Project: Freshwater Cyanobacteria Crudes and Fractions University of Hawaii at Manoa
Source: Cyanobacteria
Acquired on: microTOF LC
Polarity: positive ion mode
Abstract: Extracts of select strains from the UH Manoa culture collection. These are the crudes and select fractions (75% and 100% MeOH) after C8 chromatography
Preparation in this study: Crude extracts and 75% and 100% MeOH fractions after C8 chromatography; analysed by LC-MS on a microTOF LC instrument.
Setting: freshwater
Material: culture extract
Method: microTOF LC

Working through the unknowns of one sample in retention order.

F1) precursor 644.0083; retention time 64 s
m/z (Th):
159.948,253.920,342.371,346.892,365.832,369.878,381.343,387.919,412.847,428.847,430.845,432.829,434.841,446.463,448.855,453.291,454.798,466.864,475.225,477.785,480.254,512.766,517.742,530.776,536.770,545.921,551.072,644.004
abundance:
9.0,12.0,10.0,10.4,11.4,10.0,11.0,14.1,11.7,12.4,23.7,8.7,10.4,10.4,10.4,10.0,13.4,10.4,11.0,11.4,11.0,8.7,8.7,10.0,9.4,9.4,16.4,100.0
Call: Reads as inorganic or metal-containing ion.

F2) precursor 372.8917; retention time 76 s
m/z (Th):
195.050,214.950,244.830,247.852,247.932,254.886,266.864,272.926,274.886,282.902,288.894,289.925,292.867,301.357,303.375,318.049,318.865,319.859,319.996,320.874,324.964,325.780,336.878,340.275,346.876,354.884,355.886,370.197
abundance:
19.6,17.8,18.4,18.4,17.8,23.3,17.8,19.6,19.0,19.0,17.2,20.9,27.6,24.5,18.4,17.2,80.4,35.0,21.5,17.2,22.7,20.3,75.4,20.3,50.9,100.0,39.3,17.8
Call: Reads as inorganic or metal-containing ion.

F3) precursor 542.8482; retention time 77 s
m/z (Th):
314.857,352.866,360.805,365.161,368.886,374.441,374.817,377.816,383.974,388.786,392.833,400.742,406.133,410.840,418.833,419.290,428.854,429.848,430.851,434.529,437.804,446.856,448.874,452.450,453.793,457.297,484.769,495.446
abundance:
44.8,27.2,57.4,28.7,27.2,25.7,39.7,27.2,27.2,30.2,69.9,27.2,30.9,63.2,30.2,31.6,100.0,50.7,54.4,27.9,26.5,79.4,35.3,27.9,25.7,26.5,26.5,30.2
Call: Reads as inorganic or metal-containing ion.

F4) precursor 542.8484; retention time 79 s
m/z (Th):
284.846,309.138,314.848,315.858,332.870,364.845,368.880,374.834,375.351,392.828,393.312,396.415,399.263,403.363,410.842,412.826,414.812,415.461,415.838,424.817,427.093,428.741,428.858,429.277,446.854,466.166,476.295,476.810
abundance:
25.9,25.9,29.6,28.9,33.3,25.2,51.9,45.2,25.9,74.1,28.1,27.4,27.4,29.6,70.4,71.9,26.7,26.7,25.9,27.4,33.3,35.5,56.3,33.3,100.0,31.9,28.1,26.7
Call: Reads as inorganic or metal-containing ion.

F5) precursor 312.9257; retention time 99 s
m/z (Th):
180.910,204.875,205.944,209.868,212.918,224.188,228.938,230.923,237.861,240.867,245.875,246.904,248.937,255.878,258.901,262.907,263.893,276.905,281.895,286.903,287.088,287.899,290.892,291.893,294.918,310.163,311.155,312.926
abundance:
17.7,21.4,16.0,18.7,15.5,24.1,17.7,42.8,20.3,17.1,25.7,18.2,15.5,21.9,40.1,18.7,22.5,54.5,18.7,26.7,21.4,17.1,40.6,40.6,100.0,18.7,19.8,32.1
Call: Reads as inorganic or metal-containing ion.

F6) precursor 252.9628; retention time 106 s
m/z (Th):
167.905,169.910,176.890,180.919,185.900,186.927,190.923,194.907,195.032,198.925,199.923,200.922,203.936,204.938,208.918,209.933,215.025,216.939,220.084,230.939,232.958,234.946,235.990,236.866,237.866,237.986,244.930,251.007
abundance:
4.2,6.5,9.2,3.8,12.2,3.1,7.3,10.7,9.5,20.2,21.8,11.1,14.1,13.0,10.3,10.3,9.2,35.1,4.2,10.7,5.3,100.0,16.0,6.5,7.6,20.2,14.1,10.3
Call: Reads as inorganic or metal-containing ion.

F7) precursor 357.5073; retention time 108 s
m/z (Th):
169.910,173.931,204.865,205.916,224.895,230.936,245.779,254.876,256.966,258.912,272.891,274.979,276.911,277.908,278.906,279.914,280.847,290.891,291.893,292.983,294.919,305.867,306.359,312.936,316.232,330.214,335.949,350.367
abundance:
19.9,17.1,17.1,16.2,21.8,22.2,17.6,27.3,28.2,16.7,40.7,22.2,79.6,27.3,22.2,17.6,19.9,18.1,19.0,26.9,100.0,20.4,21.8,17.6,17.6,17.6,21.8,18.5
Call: Reads as inorganic or metal-containing ion.

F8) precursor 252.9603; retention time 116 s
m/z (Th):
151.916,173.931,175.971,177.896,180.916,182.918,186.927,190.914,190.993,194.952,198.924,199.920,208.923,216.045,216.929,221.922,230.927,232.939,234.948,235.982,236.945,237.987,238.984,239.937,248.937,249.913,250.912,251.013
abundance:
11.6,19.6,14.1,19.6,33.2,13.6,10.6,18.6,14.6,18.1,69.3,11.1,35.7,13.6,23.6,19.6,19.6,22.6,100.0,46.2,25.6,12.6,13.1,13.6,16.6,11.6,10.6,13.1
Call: Reads as inorganic or metal-containing ion.

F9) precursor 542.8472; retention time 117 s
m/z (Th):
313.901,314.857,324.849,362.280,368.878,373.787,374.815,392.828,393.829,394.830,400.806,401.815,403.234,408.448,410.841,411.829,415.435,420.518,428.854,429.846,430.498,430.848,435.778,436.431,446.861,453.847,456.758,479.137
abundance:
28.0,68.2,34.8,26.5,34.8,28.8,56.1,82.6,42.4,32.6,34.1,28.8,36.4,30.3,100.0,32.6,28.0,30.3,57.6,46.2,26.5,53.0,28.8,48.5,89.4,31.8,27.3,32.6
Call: Reads as inorganic or metal-containing ion.

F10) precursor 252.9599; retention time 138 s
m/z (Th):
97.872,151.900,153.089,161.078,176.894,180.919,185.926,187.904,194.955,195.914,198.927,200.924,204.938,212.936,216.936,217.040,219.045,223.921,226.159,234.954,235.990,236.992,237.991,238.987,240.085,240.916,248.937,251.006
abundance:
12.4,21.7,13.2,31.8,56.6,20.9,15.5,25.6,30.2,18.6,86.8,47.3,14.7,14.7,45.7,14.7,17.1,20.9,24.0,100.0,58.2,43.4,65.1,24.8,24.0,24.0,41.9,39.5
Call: Reads as inorganic or metal-containing ion.

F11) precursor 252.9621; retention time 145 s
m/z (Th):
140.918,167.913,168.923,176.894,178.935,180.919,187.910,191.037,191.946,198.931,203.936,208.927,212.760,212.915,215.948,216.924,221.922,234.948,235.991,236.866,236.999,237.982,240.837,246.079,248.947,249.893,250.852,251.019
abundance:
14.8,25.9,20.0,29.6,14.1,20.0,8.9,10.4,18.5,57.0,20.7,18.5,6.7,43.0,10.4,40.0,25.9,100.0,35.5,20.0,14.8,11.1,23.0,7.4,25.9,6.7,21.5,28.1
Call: Reads as inorganic or metal-containing ion.

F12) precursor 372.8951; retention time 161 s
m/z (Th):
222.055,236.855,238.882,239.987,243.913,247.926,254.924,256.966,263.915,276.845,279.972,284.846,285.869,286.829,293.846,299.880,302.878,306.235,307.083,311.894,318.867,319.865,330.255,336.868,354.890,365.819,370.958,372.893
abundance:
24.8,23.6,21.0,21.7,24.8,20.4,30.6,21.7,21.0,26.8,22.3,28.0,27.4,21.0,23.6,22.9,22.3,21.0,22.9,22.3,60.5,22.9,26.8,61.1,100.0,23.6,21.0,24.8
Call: Reads as inorganic or metal-containing ion.

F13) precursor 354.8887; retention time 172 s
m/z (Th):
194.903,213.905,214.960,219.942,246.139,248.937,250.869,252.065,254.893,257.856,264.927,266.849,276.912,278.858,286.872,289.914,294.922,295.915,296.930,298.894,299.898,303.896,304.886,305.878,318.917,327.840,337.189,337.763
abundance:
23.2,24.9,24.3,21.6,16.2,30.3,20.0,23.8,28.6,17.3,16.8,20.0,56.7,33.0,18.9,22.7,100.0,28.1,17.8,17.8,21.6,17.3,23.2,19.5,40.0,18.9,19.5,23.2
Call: Reads as inorganic or metal-containing ion.

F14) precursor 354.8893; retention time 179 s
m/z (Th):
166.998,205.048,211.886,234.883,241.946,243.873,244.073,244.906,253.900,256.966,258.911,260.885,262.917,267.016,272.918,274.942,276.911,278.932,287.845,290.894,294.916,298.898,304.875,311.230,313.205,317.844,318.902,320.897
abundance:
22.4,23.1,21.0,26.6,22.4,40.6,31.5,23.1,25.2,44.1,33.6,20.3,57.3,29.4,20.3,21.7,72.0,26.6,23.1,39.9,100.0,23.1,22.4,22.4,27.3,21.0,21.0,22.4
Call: Reads as inorganic or metal-containing ion.

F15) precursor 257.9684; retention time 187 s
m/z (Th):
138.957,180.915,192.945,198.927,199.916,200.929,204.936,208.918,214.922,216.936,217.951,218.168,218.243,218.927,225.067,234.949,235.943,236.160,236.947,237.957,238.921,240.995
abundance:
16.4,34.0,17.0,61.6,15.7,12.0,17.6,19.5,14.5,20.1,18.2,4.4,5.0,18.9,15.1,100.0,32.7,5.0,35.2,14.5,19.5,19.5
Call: Reads as inorganic or metal-containing ion.

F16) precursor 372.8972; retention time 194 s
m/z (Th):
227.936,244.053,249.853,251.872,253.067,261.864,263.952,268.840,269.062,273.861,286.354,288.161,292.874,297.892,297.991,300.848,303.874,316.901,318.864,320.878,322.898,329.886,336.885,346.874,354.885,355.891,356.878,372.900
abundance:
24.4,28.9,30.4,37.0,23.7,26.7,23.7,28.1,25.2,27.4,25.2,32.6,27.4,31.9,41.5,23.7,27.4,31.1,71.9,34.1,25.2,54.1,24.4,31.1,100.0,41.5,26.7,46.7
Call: Reads as inorganic or metal-containing ion.

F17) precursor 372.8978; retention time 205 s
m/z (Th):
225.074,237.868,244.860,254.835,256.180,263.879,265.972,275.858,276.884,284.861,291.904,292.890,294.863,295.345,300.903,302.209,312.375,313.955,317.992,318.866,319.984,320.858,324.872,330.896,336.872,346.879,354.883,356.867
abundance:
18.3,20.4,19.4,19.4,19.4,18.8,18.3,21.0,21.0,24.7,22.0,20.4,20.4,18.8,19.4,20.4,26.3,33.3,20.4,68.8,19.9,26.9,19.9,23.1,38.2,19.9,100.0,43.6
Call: Reads as inorganic or metal-containing ion.

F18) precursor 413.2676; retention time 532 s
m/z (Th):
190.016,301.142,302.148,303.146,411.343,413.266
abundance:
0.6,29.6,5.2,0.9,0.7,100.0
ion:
-,C16H22NaO4+,-,-,-,precursor
Call: Likely Dioctyl Phthalate, CCCCCCCCOC(=O)c1ccccc1C(=O)OCCCCCCCC or a close isomer (C24H38O4, [M+Na]+).
Candidates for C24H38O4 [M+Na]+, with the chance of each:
  Dioctyl Phthalate, CCCCCCCCOC(=O)c1ccccc1C(=O)OCCCCCCCC 0.43
  Diisooctyl phthalate, CC(C)CCCCCOC(=O)c1ccccc1C(=O)OCCCCCC(C)C 0.07
  2-O-(2-ethylhexyl) 1-O-octyl benzene-1,2-dicarboxylate, CCCCCCCCOC(=O)c1ccccc1C(=O)OCC(CC)CCCC 0.05
  none of these 0.45

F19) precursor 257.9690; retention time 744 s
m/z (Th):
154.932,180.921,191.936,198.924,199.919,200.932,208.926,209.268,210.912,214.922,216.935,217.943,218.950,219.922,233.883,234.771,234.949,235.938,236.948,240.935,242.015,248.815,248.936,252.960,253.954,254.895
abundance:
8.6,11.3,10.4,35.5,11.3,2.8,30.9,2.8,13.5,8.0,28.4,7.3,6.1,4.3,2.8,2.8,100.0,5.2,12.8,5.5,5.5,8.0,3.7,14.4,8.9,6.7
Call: Reads as inorganic or metal-containing ion.
